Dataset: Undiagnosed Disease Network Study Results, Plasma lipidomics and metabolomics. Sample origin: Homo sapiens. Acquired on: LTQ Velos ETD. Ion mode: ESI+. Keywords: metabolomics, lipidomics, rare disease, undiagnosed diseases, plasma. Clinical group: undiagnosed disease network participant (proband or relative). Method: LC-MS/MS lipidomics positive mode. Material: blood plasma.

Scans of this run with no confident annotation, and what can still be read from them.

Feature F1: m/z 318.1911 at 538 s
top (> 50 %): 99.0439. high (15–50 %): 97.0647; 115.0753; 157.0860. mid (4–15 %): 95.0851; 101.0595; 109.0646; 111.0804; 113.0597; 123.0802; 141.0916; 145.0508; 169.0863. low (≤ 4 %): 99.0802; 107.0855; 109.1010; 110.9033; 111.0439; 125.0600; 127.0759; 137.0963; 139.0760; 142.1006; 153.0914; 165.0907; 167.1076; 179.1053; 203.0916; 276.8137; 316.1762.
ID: Assigned ions: 157.0860 C8H13O3+, 115.0753 C6H11O2+, 113.0597 C6H9O2+, 101.0595 C5H9O2+, 99.0439 C5H7O2+, 97.0647 C6H9O+. C15H28NO6+; most likely C15H24O6 as [M+NH4]+. No structure assigned.
Structure candidates for C15H24O6 [M+NH4]+, most likely first: 11% CC=COC1C(C2COC(C)(C)O2)OC2OC(C)(C)OC21; 89% none of these

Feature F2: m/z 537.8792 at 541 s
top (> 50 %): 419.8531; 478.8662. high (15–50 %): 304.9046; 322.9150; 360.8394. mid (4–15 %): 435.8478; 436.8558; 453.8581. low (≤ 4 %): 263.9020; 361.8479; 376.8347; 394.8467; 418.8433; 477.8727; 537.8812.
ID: Reads as inorganic or metal-containing ion.

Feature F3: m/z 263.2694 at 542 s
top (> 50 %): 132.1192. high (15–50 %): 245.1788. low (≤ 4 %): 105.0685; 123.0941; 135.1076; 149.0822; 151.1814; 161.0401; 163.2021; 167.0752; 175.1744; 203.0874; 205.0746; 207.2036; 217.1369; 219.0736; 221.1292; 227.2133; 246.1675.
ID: Ion formula probably C14H35N2O2+. This scan alone may not settle the call. Some main peaks are unassigned, so the spectrum may be mixed.

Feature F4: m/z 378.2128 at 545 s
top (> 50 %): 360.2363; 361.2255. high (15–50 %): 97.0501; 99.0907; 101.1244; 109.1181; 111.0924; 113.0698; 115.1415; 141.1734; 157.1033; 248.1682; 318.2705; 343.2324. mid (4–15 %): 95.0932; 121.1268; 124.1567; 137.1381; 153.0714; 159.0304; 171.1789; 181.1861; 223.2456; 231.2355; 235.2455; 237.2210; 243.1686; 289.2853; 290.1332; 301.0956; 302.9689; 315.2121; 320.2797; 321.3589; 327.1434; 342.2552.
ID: By mass alone: 111.0924 C6H11N2+, 97.0501 C3H5N4+. No formula scored well. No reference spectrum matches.

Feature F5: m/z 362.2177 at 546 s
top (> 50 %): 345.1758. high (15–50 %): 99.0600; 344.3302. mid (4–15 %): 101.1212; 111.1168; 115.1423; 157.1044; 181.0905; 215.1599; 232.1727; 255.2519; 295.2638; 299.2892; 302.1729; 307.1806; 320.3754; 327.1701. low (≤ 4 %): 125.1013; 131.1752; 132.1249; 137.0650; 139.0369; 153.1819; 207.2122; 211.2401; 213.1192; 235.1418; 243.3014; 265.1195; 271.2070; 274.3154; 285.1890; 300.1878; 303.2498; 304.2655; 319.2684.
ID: Ion formula probably C17H32NO7+. This scan alone may not settle the call.

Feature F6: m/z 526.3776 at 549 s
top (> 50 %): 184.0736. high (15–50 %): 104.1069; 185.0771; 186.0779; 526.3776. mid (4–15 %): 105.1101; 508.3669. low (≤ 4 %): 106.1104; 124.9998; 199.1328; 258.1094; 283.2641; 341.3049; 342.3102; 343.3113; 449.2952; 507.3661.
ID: Losses from the precursor: H2O to 508.3669. The ion is C26H55NO7P+. Likely class: Glycerophospholipids. The selected precursor is its M+2 isotope peak.

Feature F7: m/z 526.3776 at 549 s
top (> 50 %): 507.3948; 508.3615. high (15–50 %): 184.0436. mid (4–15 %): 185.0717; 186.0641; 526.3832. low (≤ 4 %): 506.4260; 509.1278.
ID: The ion is C26H55NO7P+. The selected precursor is its M+2 isotope peak.

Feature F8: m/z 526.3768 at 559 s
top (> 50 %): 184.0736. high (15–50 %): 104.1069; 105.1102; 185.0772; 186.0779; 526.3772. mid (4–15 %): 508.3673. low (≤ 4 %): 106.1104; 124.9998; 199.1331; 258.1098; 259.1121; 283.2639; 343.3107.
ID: Losses from the precursor: H2O to 508.3673. The ion is C26H55NO7P+. Likely class: Glycerophospholipids. The selected precursor is its M+2 isotope peak.
